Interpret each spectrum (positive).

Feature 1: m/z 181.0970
70.066:51[C4H8N+] 84.045:22[C4H6NO+ loss of C5H7NO] 84.081:32[C5H10N+ loss of C4H3NO2] 112.076:8[C6H10NO+ loss of C3H3NO] 146.097:5 153.102:6[C8H13N2O+ loss of CO] 163.086:12[C9H11N2O+ loss of H2O] 164.107:90 167.081:40[C8H11N2O2+ loss of CH2] 181.097:100[C9H13N2O2+ precursor]
Result: Tentative composition C9H13N2O2+. Elutes at 222 s.

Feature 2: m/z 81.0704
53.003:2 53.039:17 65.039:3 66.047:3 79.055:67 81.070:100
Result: Losses from the precursor: C2H4 to 53.039. By mass alone: 79.055 C6H7+. Formula: undetermined. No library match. Elutes at 226 s.

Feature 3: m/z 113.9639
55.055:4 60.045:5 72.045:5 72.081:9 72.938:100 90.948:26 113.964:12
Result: Reads as inorganic or metal-containing ion. Elutes at 227 s.

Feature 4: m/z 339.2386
84.081:3 86.097:5[C5H12N+] 100.076:9[C5H10NO+] 112.112:10[C7H14N+] 114.092:14[C6H12NO+] 151.087:3 169.097:11[C8H13N2O2+] 171.149:100[C9H19N2O+] 254.186:6 339.239:50[C17H31N4O3+ precursor]
Result: Likely formula C17H30N4O3 ([M+H]+, ion C17H31N4O3+). Elutes at 230 s.

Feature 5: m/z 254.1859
86.097:56[C5H12N+] 100.076:100[C5H10NO+] 137.071:18[C7H9N2O+] 155.082:21[C7H11N2O2+ loss of C6H13N] 169.097:30[C8H13N2O2+ loss of C5H11N] 194.129:10[C10H16N3O+ loss of C3H8O] 195.113:65[C10H15N2O2+ loss of C3H9N] 222.160:7[C12H20N3O+ loss of CH4O] 237.135:5 254.187:42[C13H24N3O2+ precursor]
Result: Tentative composition C13H24N3O2+. Another ion of the same compound would help confirm this. Elutes at 232 s.

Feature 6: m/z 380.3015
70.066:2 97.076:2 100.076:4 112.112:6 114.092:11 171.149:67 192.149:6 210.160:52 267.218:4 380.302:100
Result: By mass alone: 114.092 C6H12NO+, 112.112 C7H14N+, 100.076 C5H10NO+. Formula: undetermined. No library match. Elutes at 235 s.

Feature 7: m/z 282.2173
86.097:35[C5H12N+] 92.031:2 100.076:3[C5H10NO+] 114.092:2[C6H12NO+] 137.107:3[C8H13N2+] 150.078:9 179.118:11[C10H15N2O+] 197.129:34[C10H17N2O2+ loss of C5H11N] 264.207:3[C15H26N3O+ loss of H2O] 282.218:100[C15H28N3O2+ precursor]
Result: Likely formula C15H27N3O2 ([M+H]+, ion C15H28N3O2+). Elutes at 236 s.
Structure candidates for C15H27N3O2 [M+H]+, most likely first: CC1NC(=O)NC1CCCCCC(=O)N1CCCCC1 (in silico), p=0.12; not listed, p=0.88

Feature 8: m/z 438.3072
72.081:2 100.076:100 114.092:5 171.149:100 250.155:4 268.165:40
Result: By mass alone: 100.076 C5H10NO+. Formula: undetermined. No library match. Elutes at 240 s.

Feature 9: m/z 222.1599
72.081:15[C4H10N+] 84.081:32[C5H10N+] 86.097:37[C5H12N+] 97.076:14[C5H9N2+] 109.076:8[C6H9N2+] 112.113:8[C7H14N+] 114.092:28[C6H12NO+] 137.108:14[C8H13N2+ loss of C4H7NO] 163.123:100[C10H15N2+ loss of C2H5NO] 222.160:55[C12H20N3O+ precursor]
Result: Tentative composition C12H20N3O+. Elutes at 240 s.

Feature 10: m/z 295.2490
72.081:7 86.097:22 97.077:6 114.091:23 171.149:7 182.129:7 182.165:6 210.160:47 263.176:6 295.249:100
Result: By mass alone: 171.149 C9H19N2O+, 114.091 C6H12NO+, 97.077 C5H9N2+, 86.097 C5H12N+, 72.081 C4H10N+. Possible markers: 86.097 (leucine or isoleucine immonium). Formula candidates: C16H31N4O+ 0.49. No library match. Elutes at 240 s.

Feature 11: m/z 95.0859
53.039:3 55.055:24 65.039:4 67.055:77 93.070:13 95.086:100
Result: Losses from the precursor: C2H4 to 67.055. By mass alone: 93.070 C7H9+, 67.055 C5H7+. Formula: undetermined. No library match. Elutes at 240 s.

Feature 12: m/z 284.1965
70.066:25[C4H8N+] 112.076:15[C6H10NO+] 114.092:18[C6H12NO+] 136.076:15[C8H10NO+] 169.133:17[C9H17N2O+] 193.098:37 209.128:42[C11H17N2O2+ loss of C3H9NO] 252.146:49 266.186:69[C14H24N3O2+ loss of H2O] 284.196:100[C14H26N3O3+ precursor]
Result: Tentative composition C14H26N3O3+. Elutes at 248 s.

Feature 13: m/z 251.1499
81.045:10[C4H5N2+] 86.097:3[C5H12N+] 98.985:6 102.092:5[C5H12NO+] 122.071:29[C6H8N3+] 123.079:13[C6H9N3+•] 124.087:17[C6H10N3+] 206.129:5[C11H16N3O+ loss of CH3NO] 223.155:67[C11H19N4O+ loss of CO] 251.151:100[C12H19N4O2+ precursor]
Result: Likely formula C12H18N4O2 ([M+H]+, ion C12H19N4O2+). Class: Diazines. Elutes at 251 s.
Structure candidates for C12H18N4O2 [M+H]+, most likely first: CC(=CCCO)N(C=O)Cc1cnc(C)nc1N, p=0.19; CCC(=O)C(C)N(C=O)Cc1cnc(C)nc1N (in silico), p=0.09; not listed, p=0.72

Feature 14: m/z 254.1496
86.097:2[C5H12N+] 135.091:6[C8H11N2+] 177.102:20[C10H13N2O+ loss of C2H7NO2] 194.129:6[C10H16N3O+ loss of C2H4O2] 195.113:31[C10H15N2O2+ loss of C2H5NO] 212.139:3[C10H18N3O2+ loss of C2H2O] 218.129:3[C12H16N3O+ loss of 2 H2O] 236.139:41[C12H18N3O2+ loss of H2O] 236.174:5 254.150:100[C12H20N3O3+ precursor]
Result: Likely formula C12H19N3O3 ([M+H]+, ion C12H20N3O3+). Elutes at 252 s.

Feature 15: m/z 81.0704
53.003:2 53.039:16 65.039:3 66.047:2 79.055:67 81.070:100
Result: Losses from the precursor: C2H4 to 53.039. By mass alone: 79.055 C6H7+, 65.039 C5H5+. Formula: undetermined. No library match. Elutes at 256 s.

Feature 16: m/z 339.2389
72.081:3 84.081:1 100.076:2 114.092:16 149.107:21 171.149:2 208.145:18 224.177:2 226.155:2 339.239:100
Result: Formula candidates: C17H31N4O3+ 0.75. Top candidate: [M+H]+ of C17H30N4O3. Under C17H31N4O3+: assigned ions: 226.155 C11H20N3O2+, 224.177 C12H22N3O+, 208.145 C11H18N3O+, 171.149 C9H19N2O+, 149.107 C9H13N2+, 114.092 C6H12NO+, 100.076 C5H10NO+, 84.081 C5H10N+, 72.081 C4H10N+. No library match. Elutes at 257 s.

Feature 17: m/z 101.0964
55.055:69[C4H7+ loss of C2H6O] 57.071:3 59.050:11[C3H7O+ loss of C3H6] 59.931:3 72.938:2 83.050:2 83.086:100[C6H11+ loss of H2O] 101.096:19[C6H13O+ precursor]
Result: Likely formula C6H12O ([M+H]+, ion C6H13O+). Elutes at 258 s.

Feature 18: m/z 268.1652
86.097:2[C5H12N+] 114.092:4[C6H12NO+] 138.091:3[C8H12NO+] 149.107:6[C9H13N2+] 191.118:15[C11H15N2O+ loss of C2H7NO2] 208.144:4[C11H18N3O+ loss of C2H4O2] 209.128:39[C11H17N2O2+ loss of C2H5NO] 226.154:2 250.155:36[C13H20N3O2+ loss of H2O] 268.165:100[C13H22N3O3+ precursor]
Result: Likely formula C13H21N3O3 ([M+H]+, ion C13H22N3O3+). Class: Diazines. Elutes at 271 s.

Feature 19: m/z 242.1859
84.081:9[C5H10N+] 86.097:7[C5H12N+] 112.076:4 129.102:5[C6H13N2O+] 141.102:17[C7H13N2O+] 197.165:15[C11H21N2O+ loss of CH3NO] 225.160:100[C12H21N2O2+ loss of NH3] 242.186:37[C12H24N3O2+ precursor]
Result: Likely formula C12H23N3O2 ([M+H]+, ion C12H24N3O2+). Elutes at 272 s.
Structure candidates for C12H23N3O2 [M+H]+, most likely first: 3-(4-aminobutyl)-6-(2-methylpropyl)piperazine-2,5-dione, CC(C)CC1NC(=O)C(CCCCN)NC1=O, p=0.27; 3-(4-aminobutyl)-6-[(2S)-butan-2-yl]piperazine-2,5-dione, CCC(C)C1NC(=O)C(CCCCN)NC1=O (in silico), p=0.10; not listed, p=0.63

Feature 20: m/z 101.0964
55.055:74[C4H7+ loss of C2H6O] 57.071:4 59.050:11[C3H7O+ loss of C3H6] 59.931:3 72.938:3 83.086:100[C6H11+ loss of H2O] 101.096:18[C6H13O+ precursor]
Result: Likely formula C6H12O ([M+H]+, ion C6H13O+). Elutes at 272 s.

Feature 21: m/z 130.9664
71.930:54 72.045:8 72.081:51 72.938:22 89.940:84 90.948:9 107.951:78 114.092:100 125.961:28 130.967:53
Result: Reads as iron adduct ion (FeC2H5NO2+). Elutes at 273 s.

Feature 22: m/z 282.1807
72.081:4[C4H10N+] 84.081:4[C5H10N+] 86.097:10[C5H12N+] 100.076:6[C5H10NO+] 114.092:13[C6H12NO+] 128.107:4[C7H14NO+] 155.081:4[C7H11N2O2+] 197.128:3[C10H17N2O2+ loss of C4H7NO] 264.171:18[C14H22N3O2+ loss of H2O] 282.181:100[C14H24N3O3+ precursor]
Result: Tentative composition C14H24N3O3+. Elutes at 276 s.

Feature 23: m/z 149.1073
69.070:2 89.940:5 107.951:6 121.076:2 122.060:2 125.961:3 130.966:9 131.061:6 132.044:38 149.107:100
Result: Tentative composition C9H13N2+. May be an in-source fragment. Elutes at 276 s.

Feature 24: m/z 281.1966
72.081:4[C4H10N+] 114.092:21[C6H12NO+] 151.087:41[C8H11N2O+] 169.133:5[C9H17N2O+] 205.133:69[C12H17N2O+ loss of C2H8N2O] 222.160:37[C12H20N3O+ loss of C2H5NO] 223.144:7[C12H19N2O2+ loss of C2H6N2] 238.191:10[C13H24N3O+ loss of HNCO] 264.170:27 281.197:100[C14H25N4O2+ precursor]
Result: Likely formula C14H24N4O2 ([M+H]+, ion C14H25N4O2+). Elutes at 279 s.

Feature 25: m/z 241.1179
75.045:2 86.097:2 121.076:2 149.071:16[C8H9N2O+ loss of C3H8O3] 167.081:7[C8H11N2O2+ loss of C3H6O2] 191.081:57[C10H11N2O2+ loss of CH6O2] 209.092:57[C10H13N2O3+ loss of CH4O] 223.108:13[C11H15N2O3+ loss of H2O] 223.143:2 241.118:100[C11H17N2O4+ precursor]
Result: Likely formula C11H16N2O4 ([M+H]+, ion C11H17N2O4+). Elutes at 280 s.

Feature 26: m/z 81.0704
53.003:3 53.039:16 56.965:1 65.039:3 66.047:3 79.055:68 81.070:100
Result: Losses from the precursor: C2H4 to 53.039. By mass alone: 79.055 C6H7+. Formula: undetermined. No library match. Elutes at 281 s.

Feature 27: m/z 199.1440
73.065:1 99.092:32[C5H11N2+] 101.060:5[C5H9O2+ loss of C5H10N2] 139.123:1 167.118:25[C9H15N2O+ loss of CH4O] 199.144:100[C10H19N2O2+ precursor]
Result: Likely formula C10H18N2O2 ([M+H]+, ion C10H19N2O2+). Elutes at 283 s.

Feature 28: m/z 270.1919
60.056:4 98.060:3 182.165:2 183.149:11[C10H19N2O+ loss of C2H5N3O] 210.160:3 211.144:100[C11H19N2O2+ loss of CH5N3] 220.108:2 252.134:3 253.166:17[C12H21N4O2+ loss of NH3] 270.192:83[C12H24N5O2+ precursor]
Result: [M+H]+ of C12H23N5O2; a weak lead is cyclo(L-Leu-Arg), CC(C)CC1NC(=O)C(CCCNC(=N)N)NC1=O or something close to it. Class: Carboxylic acids and derivatives. Elutes at 286 s.
Structure candidates for C12H23N5O2 [M+H]+, most likely first: cyclo(L-Leu-Arg), CC(C)CC1NC(=O)C(CCCNC(=N)N)NC1=O, p=0.36; CCC(C)C1NC(=O)C(CCCNC(=N)N)NC1=O (in silico), p=0.08; not listed, p=0.56

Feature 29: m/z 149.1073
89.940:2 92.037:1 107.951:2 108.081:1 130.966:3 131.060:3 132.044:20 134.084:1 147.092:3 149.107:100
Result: Tentative composition C9H13N2+. Another ion of the same compound would help confirm this. Elutes at 289 s.

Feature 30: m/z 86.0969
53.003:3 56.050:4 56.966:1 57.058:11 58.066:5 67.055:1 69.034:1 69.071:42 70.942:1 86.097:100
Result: Losses from the precursor: NH3 to 69.071, C2H4 to 58.066. By mass alone: 69.071 C5H9+. Formula: undetermined. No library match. Elutes at 291 s.

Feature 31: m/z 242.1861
84.081:8[C5H10N+] 86.097:6[C5H12N+] 112.076:3 113.035:3 129.102:4[C6H13N2O+] 141.102:11[C7H13N2O+] 169.097:6[C8H13N2O2+ loss of C4H11N] 197.165:15[C11H21N2O+ loss of CH3NO] 225.160:100[C12H21N2O2+ loss of NH3] 242.186:40[C12H24N3O2+ precursor]
Result: Likely formula C12H23N3O2 ([M+H]+, ion C12H24N3O2+). Elutes at 293 s.
Structure candidates for C12H23N3O2 [M+H]+, most likely first: 3-(4-aminobutyl)-6-(2-methylpropyl)piperazine-2,5-dione, CC(C)CC1NC(=O)C(CCCCN)NC1=O, p=0.27; 3-(4-aminobutyl)-6-[(2S)-butan-2-yl]piperazine-2,5-dione, CCC(C)C1NC(=O)C(CCCCN)NC1=O (in silico), p=0.10; not listed, p=0.63

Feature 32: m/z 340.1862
72.045:3[C3H6NO+] 72.081:9[C4H10N+] 114.092:73[C6H12NO+] 182.045:8[C8H8NO4+] 192.066:2 210.076:43[C10H12NO4+] 227.103:4[C10H15N2O4+] 281.149:17 340.187:100[C16H26N3O5+ precursor]
Result: Tentative composition C16H26N3O5+. Elutes at 293 s.

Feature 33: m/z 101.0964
55.055:76[C4H7+ loss of C2H6O] 57.071:3 59.050:10[C3H7O+ loss of C3H6] 59.931:2 83.086:100[C6H11+ loss of H2O] 101.096:21[C6H13O+ precursor]
Result: Likely formula C6H12O ([M+H]+, ion C6H13O+). Elutes at 296 s.

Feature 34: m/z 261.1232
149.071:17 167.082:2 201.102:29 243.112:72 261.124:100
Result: Likely formula C14H16N2O3 ([M+H]+, ion C14H17N2O3+). Elutes at 298 s.

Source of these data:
Organism: Caenorhabditis elegans
Instrument: Q Exactive HF
This injection: method: MS2 acquisition: top5; material: spent medium (exo-metabolome); genotype: wild type (N2)
Title: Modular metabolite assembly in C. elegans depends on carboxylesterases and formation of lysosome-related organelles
